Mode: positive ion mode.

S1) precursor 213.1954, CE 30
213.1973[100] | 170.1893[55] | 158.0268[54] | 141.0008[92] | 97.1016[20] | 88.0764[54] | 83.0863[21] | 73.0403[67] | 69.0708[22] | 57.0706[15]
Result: C12H25N2O+; most likely C12H24N2O as [M+H]+. No structure assigned. It comes off at 12.3 min.
Annotated peaks: 57.0706 C4H9+ | 69.0708 C5H9+ | 73.0403 C2H5N2O+ | 83.0863 C6H11+ | 88.0764 C4H10NO+ | 97.1016 C7H13+ | 213.1973 C12H25N2O+ (precursor)
Structure candidates for C12H24N2O [M+H]+, most likely first: CCCCCCCCC=CCNC(N)=O (in silico) (11%) | 5-nonyl-4,5-dihydro-1,3-oxazol-2-amine, CCCCCCCCCC1CN=C(N)O1 (3%) | other (86%)

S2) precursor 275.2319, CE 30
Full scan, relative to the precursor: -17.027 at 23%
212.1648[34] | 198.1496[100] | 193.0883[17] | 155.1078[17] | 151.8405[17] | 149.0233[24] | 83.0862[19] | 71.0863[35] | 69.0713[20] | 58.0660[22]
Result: Best ion formula, uncertain: C14H31N2O3+. A better scan would help confirm this. It comes off at 12.4 min.
Annotated peaks: 58.0660 C3H8N+ | 71.0863 C5H11+ | 83.0862 C6H11+ | 198.1496 C11H20NO2+ (loss of C3H11NO) | 212.1648 C12H22NO2+ (loss of C2H9NO)

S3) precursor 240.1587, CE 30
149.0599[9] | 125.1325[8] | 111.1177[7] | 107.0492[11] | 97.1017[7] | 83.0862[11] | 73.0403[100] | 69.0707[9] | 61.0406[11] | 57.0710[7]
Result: C13H22NO3+; most likely C13H18O3 as [M+NH4]+. No structure assigned. Some main peaks are unassigned, so the spectrum may be mixed. It comes off at 12.4 min.

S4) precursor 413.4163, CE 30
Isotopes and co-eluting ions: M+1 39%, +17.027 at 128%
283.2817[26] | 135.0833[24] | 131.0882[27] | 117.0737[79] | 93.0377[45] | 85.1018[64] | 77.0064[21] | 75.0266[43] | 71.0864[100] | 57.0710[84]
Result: Small ions: 85.1018 C6H13+. No confident formula. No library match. It comes off at 12.3 min.

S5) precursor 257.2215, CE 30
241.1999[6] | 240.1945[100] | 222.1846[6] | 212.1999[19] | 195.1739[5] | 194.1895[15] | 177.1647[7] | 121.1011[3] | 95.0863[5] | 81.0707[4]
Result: Composition C14H29N2O2+; not identified further. A better scan would help confirm this. It comes off at 12.4 min.

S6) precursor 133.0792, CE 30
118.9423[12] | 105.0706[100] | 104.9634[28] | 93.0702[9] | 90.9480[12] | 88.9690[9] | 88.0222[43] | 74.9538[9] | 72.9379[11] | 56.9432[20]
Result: Best ion formula, uncertain: C5H13N2S+. Some main peaks are unassigned, so the spectrum may be mixed. It comes off at 12.4 min.

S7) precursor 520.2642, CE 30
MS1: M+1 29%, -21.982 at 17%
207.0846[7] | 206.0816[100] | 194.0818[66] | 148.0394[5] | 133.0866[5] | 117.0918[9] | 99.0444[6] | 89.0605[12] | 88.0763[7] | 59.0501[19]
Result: Small ions: 148.0394 C8H6NO2+, 133.0866 C6H13O3+, 117.0918 C6H13O2+, 99.0444 C5H7O2+, 89.0605 C4H9O2+, 88.0763 C4H10NO+. Formula candidates: C26H38N3O8+, score 0.45. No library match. It comes off at 12.4 min.

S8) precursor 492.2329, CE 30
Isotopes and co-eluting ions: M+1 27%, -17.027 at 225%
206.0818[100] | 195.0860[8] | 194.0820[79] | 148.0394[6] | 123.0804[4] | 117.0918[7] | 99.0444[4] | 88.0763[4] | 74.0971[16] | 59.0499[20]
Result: Formula candidates: C24H34N3O8+, score 0.64. If right, neutral C24H33N3O8, [M+H]+. Under C24H34N3O8+: peaks explained: 206.0818 C11H12NO3+, 194.0820 C10H12NO3+, 148.0394 C8H6NO2+, 123.0804 C8H11O+, 117.0918 C6H13O2+, 99.0444 C5H7O2+, 88.0763 C4H10NO+, 74.0971 C4H12N+, 59.0499 C3H7O+. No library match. It comes off at 12.4 min.

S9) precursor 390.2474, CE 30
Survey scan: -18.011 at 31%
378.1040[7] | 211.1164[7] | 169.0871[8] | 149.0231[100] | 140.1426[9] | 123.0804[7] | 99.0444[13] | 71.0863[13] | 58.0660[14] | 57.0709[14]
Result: Best ion formula, uncertain: C19H36NO7+. This spectrum alone may not be enough to confirm it. It comes off at 12.4 min.
Annotated peaks: 57.0709 C4H9+ | 71.0863 C5H11+ | 99.0444 C5H7O2+ | 123.0804 C8H11O+ | 149.0231 C8H5O3+ | 169.0871 C9H13O3+

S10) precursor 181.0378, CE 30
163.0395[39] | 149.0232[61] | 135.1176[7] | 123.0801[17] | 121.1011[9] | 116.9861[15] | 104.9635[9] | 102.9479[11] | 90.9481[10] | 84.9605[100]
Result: Likely metal adduct ion. It comes off at 12.3 min.

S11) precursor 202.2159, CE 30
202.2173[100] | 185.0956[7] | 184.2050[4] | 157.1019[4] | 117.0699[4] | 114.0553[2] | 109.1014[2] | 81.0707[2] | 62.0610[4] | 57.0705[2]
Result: Composition C12H28NO+; not identified further. It comes off at 12.3 min.

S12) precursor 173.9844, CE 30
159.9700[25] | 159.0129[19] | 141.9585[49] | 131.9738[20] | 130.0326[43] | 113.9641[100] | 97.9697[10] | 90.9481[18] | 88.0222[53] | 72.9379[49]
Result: Likely inorganic or metal-containing ion. It comes off at 12.4 min.

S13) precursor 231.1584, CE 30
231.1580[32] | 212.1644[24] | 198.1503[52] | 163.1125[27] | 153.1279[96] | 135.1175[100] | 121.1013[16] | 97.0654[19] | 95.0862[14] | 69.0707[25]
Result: [M+H]+ of C12H22O4; probably Dodecanedioic acid, O=C(O)CCCCCCCCCCC(=O)O or a near isomer. It comes off at 12.3 min.
Annotated peaks: 69.0707 C5H9+ | 95.0862 C7H11+ | 97.0654 C6H9O+ | 121.1013 C9H13+ | 135.1175 C10H15+ (loss of C2H8O4) | 153.1279 C10H17O+ (loss of C2H6O3) | 163.1125 C11H15O+ (loss of CH8O3) | 231.1580 C12H23O4+ (precursor)
Structure candidates for C12H22O4 [M+H]+, most likely first: Dodecanedioic acid, O=C(O)CCCCCCCCCCC(=O)O (36%) | 11-methoxy-11-oxoundecanoic acid, COC(=O)CCCCCCCCCC(=O)O (21%) | other (43%)

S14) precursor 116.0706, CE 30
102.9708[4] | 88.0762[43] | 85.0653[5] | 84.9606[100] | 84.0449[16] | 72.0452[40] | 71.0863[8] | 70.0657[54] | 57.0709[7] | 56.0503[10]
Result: C5H10NO2+; most likely C5H9NO2 as [M+H]+. No structure assigned. It comes off at 12.4 min.
Annotated peaks: 56.0503 C3H6N+ (loss of C2H4O2) | 57.0709 C4H9+ (loss of CHNO2) | 70.0657 C4H8N+ (loss of CH2O2) | 72.0452 C3H6NO+ (loss of C2H4O) | 84.0449 C4H6NO+ (loss of CH4O) | 88.0762 C4H10NO+ (loss of CO)

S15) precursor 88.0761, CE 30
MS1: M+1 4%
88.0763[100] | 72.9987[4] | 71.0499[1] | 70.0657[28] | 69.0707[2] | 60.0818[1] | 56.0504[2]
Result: Composition C4H10NO+; not identified further. It comes off at 12.4 min.
Annotated peaks: 56.0504 C3H6N+ (loss of CH4O) | 70.0657 C4H8N+ (loss of H2O) | 88.0763 C4H10NO+ (precursor)
Structure candidates, most likely first: Diethanolamine, OCCNCCO as [M+H-H2O]+ (28%) | 1,2-dimethylaziridin-2-ol, CN1CC1(C)O as [M+H]+ (5%) | 2-(1-Aziridinyl)ethanol, OCCN1CC1 as [M+H]+ (4%) | other (63%)

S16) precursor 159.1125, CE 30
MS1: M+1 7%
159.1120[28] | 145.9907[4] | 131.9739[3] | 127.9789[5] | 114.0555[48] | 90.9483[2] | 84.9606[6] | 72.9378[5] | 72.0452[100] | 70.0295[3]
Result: [M+H]+ of C7H14N2O2; best candidate, uncertain: N,N-dimethylmorpholine-4-carboxamide, CN(C)C(=O)N1CCOCC1. It comes off at 12.4 min.
Annotated peaks: 72.0452 C3H6NO+ (loss of C4H9NO) | 114.0555 C5H8NO2+ (loss of C2H7N) | 159.1120 C7H15N2O2+ (precursor)
Structure candidates for C7H14N2O2 [M+H]+, most likely first: N,N-dimethylmorpholine-4-carboxamide, CN(C)C(=O)N1CCOCC1 (55%) | other (45%)

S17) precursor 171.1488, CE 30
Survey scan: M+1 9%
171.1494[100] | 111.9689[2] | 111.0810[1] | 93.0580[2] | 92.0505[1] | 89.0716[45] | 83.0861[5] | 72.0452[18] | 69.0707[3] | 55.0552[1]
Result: [M+H]+ of C9H18N2O; best candidate, uncertain: 3-Cyclohexyl-1,1-dimethylurea, CN(C)C(=O)NC1CCCCC1. It comes off at 12.5 min.
Annotated peaks: 69.0707 C5H9+ | 72.0452 C3H6NO+ (loss of C6H13N) | 83.0861 C6H11+ (loss of C3H8N2O) | 89.0716 C3H9N2O+ (loss of C6H10) | 171.1494 C9H19N2O+ (precursor)
Structure candidates for C9H18N2O [M+H]+, most likely first: 3-Cyclohexyl-1,1-dimethylurea, CN(C)C(=O)NC1CCCCC1 (65%) | other (35%)

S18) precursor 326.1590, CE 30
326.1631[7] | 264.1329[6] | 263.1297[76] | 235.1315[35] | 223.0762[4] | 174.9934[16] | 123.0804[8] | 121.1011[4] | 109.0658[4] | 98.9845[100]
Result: Best ion formula, uncertain: C16H24NO6+. This spectrum alone may not be enough to confirm it. Some main peaks are unassigned, so the spectrum may be mixed. It comes off at 12.3 min.

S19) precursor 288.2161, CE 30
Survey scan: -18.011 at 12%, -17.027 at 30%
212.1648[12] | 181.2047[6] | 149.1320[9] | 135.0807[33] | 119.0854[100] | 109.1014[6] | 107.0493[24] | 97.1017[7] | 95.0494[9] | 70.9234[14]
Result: Best ion formula, uncertain: C15H30NO4+. It comes off at 12.2 min.
Annotated peaks: 95.0494 C6H7O+ | 97.1017 C7H13+ | 107.0493 C7H7O+ | 109.1014 C8H13+ | 119.0854 C9H11+ | 135.0807 C9H11O+ | 149.1320 C11H17+ | 212.1648 C12H22NO2+ (loss of C3H8O2)

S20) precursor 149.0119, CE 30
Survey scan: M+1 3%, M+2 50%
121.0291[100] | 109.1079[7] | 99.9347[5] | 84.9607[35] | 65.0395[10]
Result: Likely inorganic or metal-containing ion. A better scan would help confirm this. It comes off at 12.3 min.

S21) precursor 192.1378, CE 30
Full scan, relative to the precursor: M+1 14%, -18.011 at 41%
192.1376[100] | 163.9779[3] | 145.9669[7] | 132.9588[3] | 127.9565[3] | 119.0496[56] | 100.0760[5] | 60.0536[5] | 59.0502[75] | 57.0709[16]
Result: Best ion formula, uncertain: C12H18NO+. This spectrum alone may not be enough to confirm it. It comes off at 12.2 min.
Annotated peaks: 57.0709 C4H9+ | 59.0502 C3H7O+ | 100.0760 C5H10NO+ (loss of C7H8) | 119.0496 C8H7O+ (loss of C4H11N) | 192.1376 C12H18NO+ (precursor)

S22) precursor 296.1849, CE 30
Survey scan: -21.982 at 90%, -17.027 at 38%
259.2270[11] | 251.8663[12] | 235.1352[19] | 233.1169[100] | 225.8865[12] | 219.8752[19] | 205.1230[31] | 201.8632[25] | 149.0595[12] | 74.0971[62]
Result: Composition C16H26NO4+; not identified further. It comes off at 12.3 min.

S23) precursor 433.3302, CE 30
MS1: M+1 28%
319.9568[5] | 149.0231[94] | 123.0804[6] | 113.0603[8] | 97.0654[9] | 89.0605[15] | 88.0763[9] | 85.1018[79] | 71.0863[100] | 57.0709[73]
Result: C27H45O4+; most likely C27H44O4 as [M+H]+. No structure assigned. It comes off at 12.4 min.
Annotated peaks: 57.0709 C4H9+ | 71.0863 C5H11+ | 85.1018 C6H13+ | 97.0654 C6H9O+ | 113.0603 C6H9O2+ | 123.0804 C8H11O+ | 149.0231 C8H5O3+
Structure candidates for C27H44O4 [M+H]+, most likely first: CC(C)CCCCCCCOC(=O)c1ccccc1C(=O)OCCCCCCC(C)C (14%) | 2-O-decyl 1-O-nonyl benzene-1,2-dicarboxylate, CCCCCCCCCCOC(=O)c1ccccc1C(=O)OCCCCCCCCC (9%) | other (77%)

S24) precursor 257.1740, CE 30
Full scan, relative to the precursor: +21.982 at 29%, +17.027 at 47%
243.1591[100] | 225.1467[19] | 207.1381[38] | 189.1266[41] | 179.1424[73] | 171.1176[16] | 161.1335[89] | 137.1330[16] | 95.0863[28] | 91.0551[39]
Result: A weak lead: FA 13:2;O2 methyl ester, C14H24O4, [M+H]+. It comes off at 12.2 min.
Annotated peaks: 91.0551 C7H7+ | 95.0863 C7H11+ | 137.1330 C10H17+ | 161.1335 C12H17+ (loss of C2H8O4) | 171.1176 C13H15+ (loss of CH10O4) | 207.1381 C13H19O2+ (loss of CH6O2) | 243.1591 C13H23O4+ (loss of CH2)

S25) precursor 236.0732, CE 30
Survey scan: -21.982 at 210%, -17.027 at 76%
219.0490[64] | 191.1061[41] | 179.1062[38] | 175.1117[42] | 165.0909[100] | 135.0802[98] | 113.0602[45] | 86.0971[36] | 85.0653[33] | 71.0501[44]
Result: Best ion formula, uncertain: C12H14NO2S+. It comes off at 12.4 min.
Annotated peaks: 71.0501 C4H7O+ | 85.0653 C5H9O+ | 113.0602 C6H9O2+ | 135.0802 C9H11O+ | 165.0909 C10H13O2+ (loss of C2HNS) | 219.0490 C12H11O2S+ (loss of NH3)
Structure candidates for C12H10O2S [M+NH4]+, most likely first: Diphenylsulfone, O=S(=O)(c1ccccc1)c1ccccc1 (28%) | other (72%)

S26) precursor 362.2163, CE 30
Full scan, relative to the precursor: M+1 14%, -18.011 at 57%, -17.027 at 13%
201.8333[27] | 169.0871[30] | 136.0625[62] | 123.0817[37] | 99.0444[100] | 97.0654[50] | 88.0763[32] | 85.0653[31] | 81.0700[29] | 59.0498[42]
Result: Best ion formula, uncertain: C17H32NO7+. It comes off at 12.4 min.
Annotated peaks: 59.0498 C3H7O+ | 81.0700 C6H9+ | 85.0653 C5H9O+ | 88.0763 C4H10NO+ | 97.0654 C6H9O+ | 99.0444 C5H7O2+ | 123.0817 C8H11O+ | 169.0871 C9H13O3+
Structure candidates for C17H28O7 [M+NH4]+, most likely first: Monic acid A, CC(=CC(=O)O)CC1OCC(CC2OC2C(C)C(C)O)C(O)C1O (13%) | [6-oxo-6-(2-prop-2-enoyloxyethoxy)hexyl] 6-hydroxyhexanoate, C=CC(=O)OCCOC(=O)CCCCCOC(=O)CCCCCO (7%) | other (80%)

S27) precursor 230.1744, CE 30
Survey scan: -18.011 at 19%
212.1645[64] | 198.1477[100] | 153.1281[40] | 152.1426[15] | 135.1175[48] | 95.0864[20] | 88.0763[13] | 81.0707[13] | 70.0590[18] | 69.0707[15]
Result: Composition C12H24NO3+; not identified further. It comes off at 12.4 min.
Annotated peaks: 69.0707 C5H9+ | 81.0707 C6H9+ | 95.0864 C7H11+ | 135.1175 C10H15+ (loss of C2H9NO3) | 153.1281 C10H17O+ (loss of C2H7NO2) | 212.1645 C12H22NO2+ (loss of H2O)

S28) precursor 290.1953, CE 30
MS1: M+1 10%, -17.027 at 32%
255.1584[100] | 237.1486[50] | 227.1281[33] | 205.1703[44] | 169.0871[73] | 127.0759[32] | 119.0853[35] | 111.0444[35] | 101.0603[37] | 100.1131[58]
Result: Best ion formula, uncertain: C14H28NO5+. A better scan would help confirm this. It comes off at 12.4 min.
Annotated peaks: 100.1131 C6H14N+ | 101.0603 C5H9O2+ | 111.0444 C6H7O2+ | 119.0853 C9H11+ | 127.0759 C7H11O2+ | 227.1281 C12H19O4+ (loss of C2H9NO) | 237.1486 C14H21O3+ (loss of 2 H2O + NH3)

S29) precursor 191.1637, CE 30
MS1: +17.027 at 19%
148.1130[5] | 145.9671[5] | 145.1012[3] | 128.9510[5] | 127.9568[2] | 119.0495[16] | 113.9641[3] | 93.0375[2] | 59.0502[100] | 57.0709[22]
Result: C10H23O3+; most likely C10H22O3 as [M+H]+. No structure assigned. A better scan would help confirm this. It comes off at 12.3 min.
Annotated peaks: 57.0709 C4H9+ | 59.0502 C3H7O+
Structure candidates for C10H22O3 [M+H]+, most likely first: 1-(1-butoxypropan-2-yloxy)propan-2-ol, CCCCOCC(C)OCC(C)O (7%) | 3-(3-butoxypropoxy)propan-1-ol, CCCCOCCCOCCCO (in silico) (3%) | other (90%)

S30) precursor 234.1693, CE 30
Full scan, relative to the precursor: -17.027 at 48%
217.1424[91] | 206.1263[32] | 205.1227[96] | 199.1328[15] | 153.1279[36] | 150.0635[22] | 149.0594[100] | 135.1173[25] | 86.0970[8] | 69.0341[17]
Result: Composition C11H24NO4+; not identified further. Some main peaks are unassigned, so the spectrum may be mixed. It comes off at 12.3 min.

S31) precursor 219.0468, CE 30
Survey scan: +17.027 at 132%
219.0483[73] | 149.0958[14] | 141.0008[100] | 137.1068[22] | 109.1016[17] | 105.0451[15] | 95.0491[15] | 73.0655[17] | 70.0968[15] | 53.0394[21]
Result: [M+H]+ of C12H10O2S, probably Diphenylsulfone, O=S(=O)(c1ccccc1)c1ccccc1. Class: Benzene and substituted derivatives. It comes off at 12.4 min.
Annotated peaks: 53.0394 C4H5+ | 95.0491 C6H7O+ | 141.0008 C6H5O2S+ from *S(=O)(=O)c1ccccc1 | 219.0483 C12H11O2S+ (precursor)
Structure candidates for C12H10O2S [M+H]+, most likely first: Diphenylsulfone, O=S(=O)(c1ccccc1)c1ccccc1 (87%) | other (13%)

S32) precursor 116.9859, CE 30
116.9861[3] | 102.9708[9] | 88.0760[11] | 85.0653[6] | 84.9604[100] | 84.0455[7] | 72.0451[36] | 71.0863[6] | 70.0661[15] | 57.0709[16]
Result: Precursor loses CH4O to 84.9604. No confident formula. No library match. It comes off at 12.2 min.

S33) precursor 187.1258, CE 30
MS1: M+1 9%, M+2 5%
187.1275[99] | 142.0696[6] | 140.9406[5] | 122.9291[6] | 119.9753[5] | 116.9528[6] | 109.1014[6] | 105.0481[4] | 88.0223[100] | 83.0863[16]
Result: [M+H]+ of C9H18N2S; best candidate, uncertain: 3-cyclohexyl-1,1-dimethylthiourea, CN(C)C(=S)NC1CCCCC1. It comes off at 12.4 min.
Annotated peaks: 83.0863 C6H11+ | 88.0223 C3H6NS+ (loss of C6H13N) | 105.0481 C3H9N2S+ (loss of C6H10) | 109.1014 C8H13+ (loss of CH6N2S) | 142.0696 C7H12NS+ (loss of C2H7N) | 187.1275 C9H19N2S+ (precursor)
Structure candidates for C9H18N2S [M+H]+, most likely first: 3-cyclohexyl-1,1-dimethylthiourea, CN(C)C(=S)NC1CCCCC1 (61%) | other (39%)

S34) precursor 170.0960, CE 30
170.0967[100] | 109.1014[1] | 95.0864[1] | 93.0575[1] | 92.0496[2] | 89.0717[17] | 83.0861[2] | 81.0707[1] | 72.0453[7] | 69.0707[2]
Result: Composition C12H12N+; not identified further. It comes off at 12.5 min.

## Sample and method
Sample origin: Homo sapiens
MS platform: Agilent 6545 QTOF
Preparation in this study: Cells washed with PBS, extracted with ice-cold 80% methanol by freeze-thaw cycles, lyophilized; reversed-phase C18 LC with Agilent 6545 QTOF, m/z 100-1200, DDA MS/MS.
Material: breast cancer cells
Extract: 80% methanol
Strain: MDA-MB-231
Genotype: control (empty vector)
This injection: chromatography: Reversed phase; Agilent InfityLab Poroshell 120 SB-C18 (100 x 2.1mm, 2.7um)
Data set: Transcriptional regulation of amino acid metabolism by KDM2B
